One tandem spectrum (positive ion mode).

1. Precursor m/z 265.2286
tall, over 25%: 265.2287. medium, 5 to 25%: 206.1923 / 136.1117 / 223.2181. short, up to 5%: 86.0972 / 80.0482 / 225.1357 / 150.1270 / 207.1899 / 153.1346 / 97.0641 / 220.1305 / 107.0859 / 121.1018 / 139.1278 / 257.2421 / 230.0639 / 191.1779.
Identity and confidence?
Ion formula probably C16H29N2O+. Confidence 0.57. Retention 4.6 min.
Candidates for C16H28N2O [M+H]+, with the chance of each: CC(=O)NC1(C)CCC2(C)CC1(C)C(C)=NC2(C)C: 0.15 | N-(1-adamantyl)-2-(diethylamino)acetamide, CCN(CC)CC(=O)NC12CC3CC(CC(C3)C1)C2: 0.05 | something else: 0.80
Peak assignments: m/z 265.2287 precursor | m/z 223.2181 C14H27N2+ loss of C2H2O | m/z 206.1923 C14H24N+ loss of C2H5NO | m/z 121.1018 C9H13+ loss of C7H16N2O | m/z 107.0859 C8H11+ loss of C8H18N2O | m/z 86.0972 C5H12N+ loss of C11H17NO

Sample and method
Organism or sample type: Homo sapiens
Instrument: maXis
Sample: clinical group: rotavirus vaccine non-responder; cesarean delivery: No; material: stool; extract: 90% ethanol; treatment: antibiotic use: Never
Project: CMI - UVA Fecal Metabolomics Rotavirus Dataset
Tags: CMI, GNPS, Fecal, Metabolomics
